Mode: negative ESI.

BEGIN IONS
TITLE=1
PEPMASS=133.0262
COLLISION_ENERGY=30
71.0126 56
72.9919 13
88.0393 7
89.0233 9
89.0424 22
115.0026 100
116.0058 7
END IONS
Unassigned. The spectrum may be mixed. Elutes at 9.1 min.

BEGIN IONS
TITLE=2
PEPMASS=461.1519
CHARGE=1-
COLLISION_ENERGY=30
59.0125 35 C2H3O2-
71.0126 21 C3H3O2-
87.0075 4 C3H3O3-
89.0232 28 C3H5O3-
101.0233 24 C4H5O3-
113.0233 11 C5H5O3-
119.0340 9 C4H7O4-
125.0236 5 C6H5O3-
143.0341 5 C6H7O4-
161.0449 6 C6H9O5-
179.0556 10 C6H11O6-
235.0824 7 C9H15O7-
415.1464 100
END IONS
Composition C16H29O15-; not identified further. Likely class: Glycerolipids. Elutes at 9.2 min.

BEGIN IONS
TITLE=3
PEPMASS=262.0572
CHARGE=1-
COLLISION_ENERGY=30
59.0126 11 C2H3O2-
71.0127 15 C3H3O2-
85.0283 10 C4H5O2-
87.0077 16 C3H3O3-
96.0444 13 C5H6NO-
115.0026 81 C4H3O4-
174.0164 28
175.0241 100 C6H7O6- (loss of C3H5NO2)
202.0357 5 C7H8NO6- (loss of C2H4O2)
262.0571 83 C9H12NO8- precursor
END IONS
Ion C9H12NO8-, likely [M-H]- of C9H13NO8; structure open. Elutes at 9.2 min.
Ranked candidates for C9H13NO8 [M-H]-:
CC(NOC1=C(O)C(=O)OC1C(O)CO)C(=O)O (in silico), p=6%
NC(COC1=C(O)C(=O)OC1C(O)CO)C(=O)O (in silico), p=5%
something else, p=89%

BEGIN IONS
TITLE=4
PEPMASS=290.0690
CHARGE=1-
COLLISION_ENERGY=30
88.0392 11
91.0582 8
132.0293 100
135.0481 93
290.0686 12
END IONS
Formula candidates: C11H16NO6S-, score 0.29. Elutes at 9.2 min.

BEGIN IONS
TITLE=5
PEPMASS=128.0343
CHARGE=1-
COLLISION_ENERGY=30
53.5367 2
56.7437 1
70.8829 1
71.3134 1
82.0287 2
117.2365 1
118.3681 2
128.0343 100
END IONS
Composition C5H6NO3-; not identified further. Elutes at 9.2 min.

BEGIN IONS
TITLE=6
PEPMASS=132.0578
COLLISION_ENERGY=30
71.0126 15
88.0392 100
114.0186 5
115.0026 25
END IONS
Ion formula probably C7H6N3-. Some main peaks are unassigned, so the spectrum may be mixed. The spectrum may be mixed. Elutes at 9.1 min.

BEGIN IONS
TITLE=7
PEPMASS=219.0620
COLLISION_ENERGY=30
71.0125 19 C3H3O2-
71.0238 10 C2H3N2O-
73.0395 23 C2H5N2O-
88.0393 32 C3H6NO2-
103.0502 69 C3H7N2O2-
104.0341 65 C3H6NO3-
115.0027 46 C4H3O4-
129.0186 4 C5H5O4- (loss of C2H6N2O2)
132.0300 5 C4H6NO4- (loss of C3H5NO2)
134.0171 4
145.0609 84 C5H9N2O3- (loss of C2H2O3)
175.0716 21 C6H11N2O4- (loss of CO2)
201.0515 13 C7H9N2O5- (loss of H2O)
219.0621 100 C7H11N2O6- precursor
END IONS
[M-H]- of C7H12N2O6; a weak lead is H-ser-asp-oh, NC(CO)C(=O)NC(CC(=O)O)C(=O)O or something close to it. Likely class: Carboxylic acids and derivatives. Elutes at 9.3 min.
Ranked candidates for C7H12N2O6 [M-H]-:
H-ser-asp-oh, NC(CO)C(=O)NC(CC(=O)O)C(=O)O, p=63%
something else, p=37%

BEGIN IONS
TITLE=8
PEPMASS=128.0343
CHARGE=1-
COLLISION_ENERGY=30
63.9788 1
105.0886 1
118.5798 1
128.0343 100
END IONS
Ion formula probably C5H6NO3-. A better scan would help confirm this. Elutes at 9.2 min.

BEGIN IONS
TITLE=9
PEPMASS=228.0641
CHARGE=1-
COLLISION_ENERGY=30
78.9578 75 O3P- metaphosphate
122.9841 6 C2H4O4P-
168.0424 100 C4H11NO4P- (loss of C2H4O2)
END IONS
Likely Phosphocholine, C[N+](C)(C)CCOP(=O)([O-])O (C5H14NO4P, [M+HCOO]-). Elutes at 9.3 min.
Ranked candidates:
Phosphocholine, C[N+](C)(C)CCOP(=O)([O-])O as [M+HCOO]-, p=88%
Demanyl phosphate, CN(C)CCOP(=O)(O)O as [M+CH3COO]-, p=3%
something else, p=9%

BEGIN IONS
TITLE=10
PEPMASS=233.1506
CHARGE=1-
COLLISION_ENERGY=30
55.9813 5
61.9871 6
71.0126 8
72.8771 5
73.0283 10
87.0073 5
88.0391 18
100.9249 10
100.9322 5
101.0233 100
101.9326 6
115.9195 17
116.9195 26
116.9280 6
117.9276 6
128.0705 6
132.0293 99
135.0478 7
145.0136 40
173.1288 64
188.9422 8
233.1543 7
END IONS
Neutral losses: C2H4O2 to 173.1288. Elutes at 9.1 min.

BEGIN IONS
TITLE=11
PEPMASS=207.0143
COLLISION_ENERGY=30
55.0176 18 C3H3O-
59.0126 93 C2H3O2-
71.0127 5 C3H3O2-
75.0075 36 C2H3O3-
85.0283 12 C4H5O2-
87.0076 7 C3H3O3-
89.0234 5 C3H5O3-
99.0078 5 C4H3O3-
117.0183 13 C4H5O4- (loss of C2H2O4)
129.0183 53 C5H5O4- (loss of CH2O4)
135.0289 100 C4H7O5- (loss of C2O3)
147.0289 25
165.0398 5
END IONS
Ion C6H7O8-, likely [M-H]- of C6H8O8; structure open. The spectrum may be mixed. Elutes at 9.2 min.
Ranked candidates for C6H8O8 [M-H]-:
3,4-dihydroxy-2-oxalooxybutanoic acid, O=C(O)C(=O)OC(C(=O)O)C(O)CO, p=29%
something else, p=71%

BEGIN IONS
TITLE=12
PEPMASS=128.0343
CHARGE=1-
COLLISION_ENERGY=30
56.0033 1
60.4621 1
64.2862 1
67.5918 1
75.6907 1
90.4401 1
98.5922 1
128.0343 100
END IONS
Ion formula probably C5H6NO3-. A better scan would help confirm this. Elutes at 9.3 min.

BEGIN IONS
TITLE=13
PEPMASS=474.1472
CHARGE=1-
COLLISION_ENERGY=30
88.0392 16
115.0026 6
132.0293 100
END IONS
Not annotated. Elutes at 9.4 min.

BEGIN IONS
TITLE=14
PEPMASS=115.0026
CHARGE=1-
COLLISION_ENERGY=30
71.0126 100 C3H3O2- (loss of CO2)
115.0026 12 C4H3O4- precursor
END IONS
Ion C4H3O4-, likely [M-H]- of C4H4O4; structure open. A better scan would help confirm this. Elutes at 9.3 min.
Ranked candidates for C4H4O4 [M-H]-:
Fumaric acid, O=C(O)C=CC(=O)O, p=31%
2-oxooxetane-3-carboxylic acid, O=C(O)C1COC1=O, p=5%
3-hydroxy-4-oxobut-2-enoic acid, O=CC(O)=CC(=O)O, p=3%
something else, p=61%

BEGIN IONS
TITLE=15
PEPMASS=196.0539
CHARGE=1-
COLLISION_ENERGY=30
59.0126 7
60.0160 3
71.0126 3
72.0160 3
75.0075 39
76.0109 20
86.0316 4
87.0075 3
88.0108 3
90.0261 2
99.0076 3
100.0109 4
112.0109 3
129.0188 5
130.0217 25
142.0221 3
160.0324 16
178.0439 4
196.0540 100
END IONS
Composition C6H11O7-; not identified further. What was isolated is the M+1 isotope of that ion. Elutes at 9.2 min.

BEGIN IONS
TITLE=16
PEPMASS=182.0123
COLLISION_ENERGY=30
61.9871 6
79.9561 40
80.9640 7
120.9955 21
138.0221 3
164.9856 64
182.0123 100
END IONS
Reads as inorganic or metal-containing ion. Elutes at 9.2 min.

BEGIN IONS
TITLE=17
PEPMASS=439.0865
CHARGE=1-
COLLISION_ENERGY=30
78.9578 23 O3P-
96.9685 100 H2O4P-
END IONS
Ion formula probably C12H24O15P-. Elutes at 9.4 min.

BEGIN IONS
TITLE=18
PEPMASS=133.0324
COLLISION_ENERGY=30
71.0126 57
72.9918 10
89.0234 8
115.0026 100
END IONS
No annotation. The spectrum may be mixed. Elutes at 9.3 min.

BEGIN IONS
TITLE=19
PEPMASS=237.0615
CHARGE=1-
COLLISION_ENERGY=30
87.0076 100 C3H3O3-
129.0183 23 C5H5O4-
237.0618 8 C8H13O8- precursor
END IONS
Tentatively O=C(O)C(=O)CC(O)C(O)C(O)C(O)CO (C8H14O8, [M-H]-). Elutes at 9.2 min.
Ranked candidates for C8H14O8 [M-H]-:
O=C(O)C(=O)CC(O)C(O)C(O)C(O)CO, p=52%
3-Deoxy-manno-oct-2-ulosonic acid, O=C(O)C1(O)CC(O)C(O)C(C(O)CO)O1, p=26%
something else, p=22%

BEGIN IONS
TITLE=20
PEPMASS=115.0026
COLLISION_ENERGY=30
71.0126 100 C3H3O2- (loss of CO2)
115.0027 12 C4H3O4- precursor
END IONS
Ion C4H3O4-, likely [M-H]- of C4H4O4; structure open. A better scan would help confirm this. Elutes at 9.2 min.
Ranked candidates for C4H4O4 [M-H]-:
Fumaric acid, O=C(O)C=CC(=O)O, p=31%
3-hydroxy-4-oxobut-2-enoic acid, O=CC(O)=CC(=O)O, p=3%
2-methyl-3-oxooxirane-2-carboxylic acid, CC1(C(=O)O)OC1=O, p=3%
something else, p=63%

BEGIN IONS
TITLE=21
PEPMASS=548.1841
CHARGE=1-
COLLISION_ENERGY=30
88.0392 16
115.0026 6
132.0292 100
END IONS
Unassigned. Elutes at 9.2 min.

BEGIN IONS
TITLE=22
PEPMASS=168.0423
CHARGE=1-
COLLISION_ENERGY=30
78.9578 100 O3P- (loss of C4H11NO)
151.0505 4
168.0426 9 C4H11NO4P- precursor
END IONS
Ion C4H11NO4P-, likely [M-H]- of C4H12NO4P; structure open. Elutes at 9.3 min.
Ranked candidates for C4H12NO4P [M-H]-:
Demanyl phosphate, CN(C)CCOP(=O)(O)O, p=14%
something else, p=86%

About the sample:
Organism: Arabidopsis thaliana
Mass spectrometer: Thermo Q Exactive HF hybrid Orbitrap
Method: HILIC amide, negative mode
Material: plant tissue
Title: Arabidopsis Nit1 knockout metabolomics
